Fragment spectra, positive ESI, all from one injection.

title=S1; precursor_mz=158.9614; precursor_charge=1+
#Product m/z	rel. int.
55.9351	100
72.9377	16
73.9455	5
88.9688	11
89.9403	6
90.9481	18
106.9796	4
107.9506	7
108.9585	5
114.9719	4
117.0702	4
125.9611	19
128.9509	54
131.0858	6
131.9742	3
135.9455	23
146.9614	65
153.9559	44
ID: Likely inorganic or metal-containing ion. It comes off at 4.2 min.

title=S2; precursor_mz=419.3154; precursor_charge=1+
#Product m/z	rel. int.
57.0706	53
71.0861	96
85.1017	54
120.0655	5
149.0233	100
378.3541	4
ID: Ion C26H43O4+, likely [M+H]+ of C26H42O4; structure open. It comes off at 4.3 min.
Ranked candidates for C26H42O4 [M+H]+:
Diisononyl phthalate, CC(C)CCCCCCOC(=O)c1ccccc1C(=O)OCCCCCCC(C)C 0.30
Bis(3,5,5-trimethylhexyl) phthalate, CC(CCOC(=O)c1ccccc1C(=O)OCCC(C)CC(C)(C)C)CC(C)(C)C 0.05
bis(2,4-dimethylheptyl) benzene-1,2-dicarboxylate, CCCC(C)CC(C)COC(=O)c1ccccc1C(=O)OCC(C)CC(C)CCC 0.03
other 0.62

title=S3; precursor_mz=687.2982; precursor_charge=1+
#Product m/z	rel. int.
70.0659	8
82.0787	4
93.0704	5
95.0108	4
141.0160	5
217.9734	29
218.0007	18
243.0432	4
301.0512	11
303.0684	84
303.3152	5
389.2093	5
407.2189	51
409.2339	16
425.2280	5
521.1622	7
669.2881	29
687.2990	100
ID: Losses from the precursor: H2O to 669.2881. Tentatively CC1CCCC=CC=CC(O)CC(O)CC=CC=CC(OC2OC(COC(=O)CCC(=O)O)C(O)C(O)C2O)CC=CC=CC(=O)O1 or a related isomer (C34H48O13, [M+Na]+). It comes off at 4.3 min.
Ranked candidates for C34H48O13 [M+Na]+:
CC1CCCC=CC=CC(O)CC(O)CC=CC=CC(OC2OC(COC(=O)CCC(=O)O)C(O)C(O)C2O)CC=CC=CC(=O)O1 0.16
Macrolactin W, CC1CCCC=CC=CC(O)CC(O)CC=CC=CC(OC(=O)CCC(=O)OC2OC(CO)C(O)C(O)C2O)CC=CC=CC(=O)O1 0.10
other 0.74

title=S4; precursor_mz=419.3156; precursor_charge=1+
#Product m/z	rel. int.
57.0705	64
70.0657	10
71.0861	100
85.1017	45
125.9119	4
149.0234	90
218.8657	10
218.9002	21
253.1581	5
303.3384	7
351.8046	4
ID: Low-mass fragments fit 85.1017 C6H13+, 71.0861 C5H11+, 70.0657 C4H8N+, 57.0705 C4H9+. It comes off at 4.4 min.

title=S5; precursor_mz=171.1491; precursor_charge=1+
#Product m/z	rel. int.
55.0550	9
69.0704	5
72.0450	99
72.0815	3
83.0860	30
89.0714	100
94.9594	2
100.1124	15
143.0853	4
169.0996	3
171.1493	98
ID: Ion C9H19N2O+, likely [M+H]+ of C9H18N2O; structure open. It comes off at 4.4 min.
Ranked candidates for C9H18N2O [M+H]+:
3-Cyclohexyl-1,1-dimethylurea, CN(C)C(=O)NC1CCCCC1 0.28
other 0.72

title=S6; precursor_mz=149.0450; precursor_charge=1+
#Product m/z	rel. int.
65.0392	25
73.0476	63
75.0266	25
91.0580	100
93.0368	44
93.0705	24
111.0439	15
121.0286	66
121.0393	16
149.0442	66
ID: Low-mass fragments fit 111.0439 C6H7O2+. It comes off at 4.5 min.

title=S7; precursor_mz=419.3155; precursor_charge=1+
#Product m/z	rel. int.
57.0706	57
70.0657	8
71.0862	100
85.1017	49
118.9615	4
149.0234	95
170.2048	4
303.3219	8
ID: Ion C26H43O4+, likely [M+H]+ of C26H42O4; structure open. Class: Benzene and substituted derivatives. It comes off at 4.5 min.
Ranked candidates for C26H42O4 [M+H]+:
Diisononyl phthalate, CC(C)CCCCCCOC(=O)c1ccccc1C(=O)OCCCCCCC(C)C 0.30
Bis(3,5,5-trimethylhexyl) phthalate, CC(CCOC(=O)c1ccccc1C(=O)OCCC(C)CC(C)(C)C)CC(C)(C)C 0.05
bis(2,4-dimethylheptyl) benzene-1,2-dicarboxylate, CCCC(C)CC(C)COC(=O)c1ccccc1C(=O)OCC(C)CC(C)CCC 0.03
other 0.62

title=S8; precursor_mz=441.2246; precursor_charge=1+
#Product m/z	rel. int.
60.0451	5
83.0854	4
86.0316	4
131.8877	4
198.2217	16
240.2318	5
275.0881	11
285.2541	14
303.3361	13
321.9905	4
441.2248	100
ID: Tentative composition C24H34NaO6+. A better scan would help confirm this. It comes off at 4.5 min.

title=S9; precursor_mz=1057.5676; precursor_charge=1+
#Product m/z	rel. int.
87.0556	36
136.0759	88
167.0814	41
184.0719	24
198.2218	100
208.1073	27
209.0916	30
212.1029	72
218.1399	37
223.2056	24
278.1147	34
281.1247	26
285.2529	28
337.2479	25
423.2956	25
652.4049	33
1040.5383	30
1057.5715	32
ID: Tentatively C-15 iturin A, CCC(C)CCCCCCCCC1CC(=O)NC(CC(N)=O)C(=O)NC(Cc2ccc(O)cc2)C(=O)NC(CC(N)=O)C(=O)NC(CCC(N)=O)C(=O)N2CCCC2C(=O)NC(CC(N)=O)C(=O)NC(CO)C(=O)N1 or a related isomer (C49H76N12O14, [M+H]+). It comes off at 4.6 min.
Ranked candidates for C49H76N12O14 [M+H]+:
Iturin A-4, CC(C)CCCCCCCCCC1CC(O)=NC(CC(N)=O)C(O)=NC(Cc2ccc(O)cc2)C(O)=NC(CC(N)=O)C(O)=NC(CCC(N)=O)C(=O)N2CCCC2C(O)=NC(CC(N)=O)C(O)=NC(CO)C(O)=N1 0.16
C-15 iturin A, CCC(C)CCCCCCCCC1CC(=O)NC(CC(N)=O)C(=O)NC(Cc2ccc(O)cc2)C(=O)NC(CC(N)=O)C(=O)NC(CCC(N)=O)C(=O)N2CCCC2C(=O)NC(CC(N)=O)C(=O)NC(CO)C(=O)N1 0.06
other 0.78

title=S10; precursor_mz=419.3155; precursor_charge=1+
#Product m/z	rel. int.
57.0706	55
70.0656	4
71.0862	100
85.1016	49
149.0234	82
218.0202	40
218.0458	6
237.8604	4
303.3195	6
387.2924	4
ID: Ion C26H43O4+, likely [M+H]+ of C26H42O4; structure open. Class: Benzene and substituted derivatives. It comes off at 4.7 min.
Ranked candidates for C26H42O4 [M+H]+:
Diisononyl phthalate, CC(C)CCCCCCOC(=O)c1ccccc1C(=O)OCCCCCCC(C)C 0.30
Bis(3,5,5-trimethylhexyl) phthalate, CC(CCOC(=O)c1ccccc1C(=O)OCCC(C)CC(C)(C)C)CC(C)(C)C 0.05
bis(2,4-dimethylheptyl) benzene-1,2-dicarboxylate, CCCC(C)CC(C)COC(=O)c1ccccc1C(=O)OCC(C)CC(C)CCC 0.03
other 0.62

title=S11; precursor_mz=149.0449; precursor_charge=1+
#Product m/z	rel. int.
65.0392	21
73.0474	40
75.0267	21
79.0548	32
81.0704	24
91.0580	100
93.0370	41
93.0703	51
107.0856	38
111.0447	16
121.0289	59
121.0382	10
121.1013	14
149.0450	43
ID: Low-mass fragments fit 111.0447 C6H7O2+, 79.0548 C6H7+. It comes off at 4.7 min.

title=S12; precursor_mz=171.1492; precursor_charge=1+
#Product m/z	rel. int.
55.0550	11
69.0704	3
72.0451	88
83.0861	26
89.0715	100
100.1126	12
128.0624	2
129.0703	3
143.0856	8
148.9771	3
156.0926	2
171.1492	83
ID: Ion C9H19N2O+, likely [M+H]+ of C9H18N2O; structure open. It comes off at 4.7 min.
Ranked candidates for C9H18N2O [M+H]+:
3-Cyclohexyl-1,1-dimethylurea, CN(C)C(=O)NC1CCCCC1 0.28
other 0.72

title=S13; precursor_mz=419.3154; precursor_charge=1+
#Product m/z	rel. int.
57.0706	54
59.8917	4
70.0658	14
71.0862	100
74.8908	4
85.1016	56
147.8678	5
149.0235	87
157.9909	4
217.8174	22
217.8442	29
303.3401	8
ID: Low-mass fragments fit 85.1016 C6H13+, 71.0862 C5H11+, 70.0658 C4H8N+. It comes off at 4.8 min.

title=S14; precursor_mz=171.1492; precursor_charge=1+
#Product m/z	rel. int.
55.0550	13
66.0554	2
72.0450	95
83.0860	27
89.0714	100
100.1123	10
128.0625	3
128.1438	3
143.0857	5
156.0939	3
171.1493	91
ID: Ion C9H19N2O+, likely [M+H]+ of C9H18N2O; structure open. It comes off at 4.8 min.
Ranked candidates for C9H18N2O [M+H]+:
3-Cyclohexyl-1,1-dimethylurea, CN(C)C(=O)NC1CCCCC1 0.28
other 0.72

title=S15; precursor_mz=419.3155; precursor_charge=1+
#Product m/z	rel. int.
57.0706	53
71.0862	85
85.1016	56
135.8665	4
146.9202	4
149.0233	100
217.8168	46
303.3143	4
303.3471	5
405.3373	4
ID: Ion C26H43O4+, likely [M+H]+ of C26H42O4; structure open. Class: Benzene and substituted derivatives. It comes off at 4.9 min.
Ranked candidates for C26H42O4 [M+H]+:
Diisononyl phthalate, CC(C)CCCCCCOC(=O)c1ccccc1C(=O)OCCCCCCC(C)C 0.30
Bis(3,5,5-trimethylhexyl) phthalate, CC(CCOC(=O)c1ccccc1C(=O)OCCC(C)CC(C)(C)C)CC(C)(C)C 0.05
bis(2,4-dimethylheptyl) benzene-1,2-dicarboxylate, CCCC(C)CC(C)COC(=O)c1ccccc1C(=O)OCC(C)CC(C)CCC 0.03
other 0.62

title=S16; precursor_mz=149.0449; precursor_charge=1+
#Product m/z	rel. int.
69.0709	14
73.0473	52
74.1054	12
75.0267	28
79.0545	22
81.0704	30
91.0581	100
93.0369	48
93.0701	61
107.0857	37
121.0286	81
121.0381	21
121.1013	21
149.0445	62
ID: Low-mass fragments fit 79.0545 C6H7+. It comes off at 4.9 min.

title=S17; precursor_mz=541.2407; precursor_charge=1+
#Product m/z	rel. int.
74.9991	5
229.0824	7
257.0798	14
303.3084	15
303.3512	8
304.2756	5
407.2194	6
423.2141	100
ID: Tentative composition C28H38NaO9+. It comes off at 4.9 min.

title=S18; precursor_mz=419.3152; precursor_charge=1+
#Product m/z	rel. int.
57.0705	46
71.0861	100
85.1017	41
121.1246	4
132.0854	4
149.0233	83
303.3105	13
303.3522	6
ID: Ion C26H43O4+, likely [M+H]+ of C26H42O4; structure open. Class: Benzene and substituted derivatives. It comes off at 5.0 min.
Ranked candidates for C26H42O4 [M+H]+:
Diisononyl phthalate, CC(C)CCCCCCOC(=O)c1ccccc1C(=O)OCCCCCCC(C)C 0.30
Bis(3,5,5-trimethylhexyl) phthalate, CC(CCOC(=O)c1ccccc1C(=O)OCCC(C)CC(C)(C)C)CC(C)(C)C 0.05
bis(2,4-dimethylheptyl) benzene-1,2-dicarboxylate, CCCC(C)CC(C)COC(=O)c1ccccc1C(=O)OCC(C)CC(C)CCC 0.03
other 0.62

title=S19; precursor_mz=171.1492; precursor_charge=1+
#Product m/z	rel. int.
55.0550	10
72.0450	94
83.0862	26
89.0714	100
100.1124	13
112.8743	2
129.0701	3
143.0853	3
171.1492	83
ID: Ion C9H19N2O+, likely [M+H]+ of C9H18N2O; structure open. It comes off at 5.0 min.
Ranked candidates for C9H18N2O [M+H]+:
3-Cyclohexyl-1,1-dimethylurea, CN(C)C(=O)NC1CCCCC1 0.28
other 0.72

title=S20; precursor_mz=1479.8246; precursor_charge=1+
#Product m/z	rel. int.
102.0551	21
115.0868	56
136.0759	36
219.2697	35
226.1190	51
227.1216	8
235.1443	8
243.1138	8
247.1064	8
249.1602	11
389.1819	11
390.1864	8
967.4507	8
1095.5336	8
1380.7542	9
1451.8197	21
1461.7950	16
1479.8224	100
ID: Tentatively CCCCCCCCCCCCCCC(O)CC(=O)NC(CCC(=O)O)C(=O)NC(CCCN)C(=O)NC1Cc2ccc(cc2)OC(=O)C(C(C)CC)NC(=O)C(Cc2ccc(O)cc2)NC(=O)C(CCC(N)=O)NC(=O)C2CCCN2C(=O)C(C)NC(=O)C(CCC(=O)O)NC(=O)C(C(C)O)NC1=O or a related isomer (C73H112N12O20, [M+H]+). Class: Peptidomimetics. What was isolated is the M+2 isotope of that ion. It comes off at 5.0 min.

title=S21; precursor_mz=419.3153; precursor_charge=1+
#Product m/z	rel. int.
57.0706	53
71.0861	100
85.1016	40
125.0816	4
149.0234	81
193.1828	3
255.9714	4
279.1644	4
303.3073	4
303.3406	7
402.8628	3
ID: Ion C26H43O4+, likely [M+H]+ of C26H42O4; structure open. Class: Benzene and substituted derivatives. It comes off at 5.0 min.
Ranked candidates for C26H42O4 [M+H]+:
Diisononyl phthalate, CC(C)CCCCCCOC(=O)c1ccccc1C(=O)OCCCCCCC(C)C 0.30
Bis(3,5,5-trimethylhexyl) phthalate, CC(CCOC(=O)c1ccccc1C(=O)OCCC(C)CC(C)(C)C)CC(C)(C)C 0.05
bis(2,4-dimethylheptyl) benzene-1,2-dicarboxylate, CCCC(C)CC(C)COC(=O)c1ccccc1C(=O)OCC(C)CC(C)CCC 0.03
other 0.62

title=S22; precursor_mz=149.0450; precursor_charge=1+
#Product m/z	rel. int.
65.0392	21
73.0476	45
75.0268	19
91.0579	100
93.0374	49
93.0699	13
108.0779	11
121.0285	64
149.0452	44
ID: Unknown. It comes off at 5.1 min.

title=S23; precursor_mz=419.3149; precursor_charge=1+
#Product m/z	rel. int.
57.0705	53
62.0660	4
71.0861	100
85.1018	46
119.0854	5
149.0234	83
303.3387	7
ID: Ion C26H43O4+, likely [M+H]+ of C26H42O4; structure open. It comes off at 5.1 min.
Ranked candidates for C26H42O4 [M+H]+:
Diisononyl phthalate, CC(C)CCCCCCOC(=O)c1ccccc1C(=O)OCCCCCCC(C)C 0.30
Bis(3,5,5-trimethylhexyl) phthalate, CC(CCOC(=O)c1ccccc1C(=O)OCCC(C)CC(C)(C)C)CC(C)(C)C 0.05
bis(2,4-dimethylheptyl) benzene-1,2-dicarboxylate, CCCC(C)CC(C)COC(=O)c1ccccc1C(=O)OCC(C)CC(C)CCC 0.03
other 0.62

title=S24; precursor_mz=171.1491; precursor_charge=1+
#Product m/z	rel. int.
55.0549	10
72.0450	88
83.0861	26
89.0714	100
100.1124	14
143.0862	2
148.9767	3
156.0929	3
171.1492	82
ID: Ion C9H19N2O+, likely [M+H]+ of C9H18N2O; structure open. It comes off at 5.1 min.
Ranked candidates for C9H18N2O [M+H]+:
3-Cyclohexyl-1,1-dimethylurea, CN(C)C(=O)NC1CCCCC1 0.28
other 0.72

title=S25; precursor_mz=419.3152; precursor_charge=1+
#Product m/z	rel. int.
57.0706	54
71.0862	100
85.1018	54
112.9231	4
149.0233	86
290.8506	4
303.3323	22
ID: Ion C26H43O4+, likely [M+H]+ of C26H42O4; structure open. Class: Benzene and substituted derivatives. It comes off at 5.2 min.
Ranked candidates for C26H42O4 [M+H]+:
Diisononyl phthalate, CC(C)CCCCCCOC(=O)c1ccccc1C(=O)OCCCCCCC(C)C 0.30
Bis(3,5,5-trimethylhexyl) phthalate, CC(CCOC(=O)c1ccccc1C(=O)OCCC(C)CC(C)(C)C)CC(C)(C)C 0.05
bis(2,4-dimethylheptyl) benzene-1,2-dicarboxylate, CCCC(C)CC(C)COC(=O)c1ccccc1C(=O)OCC(C)CC(C)CCC 0.03
other 0.62

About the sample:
Listed for the study as a whole: Botrytis cinerea, Bacillus subtilis
MS platform: Q Exactive HF
Study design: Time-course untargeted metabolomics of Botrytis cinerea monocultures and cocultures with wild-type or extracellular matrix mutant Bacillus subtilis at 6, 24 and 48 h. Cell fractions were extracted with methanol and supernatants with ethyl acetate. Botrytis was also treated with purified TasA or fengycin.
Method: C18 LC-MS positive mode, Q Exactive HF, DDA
Data set: Botrytis-Bacillus - Interaction
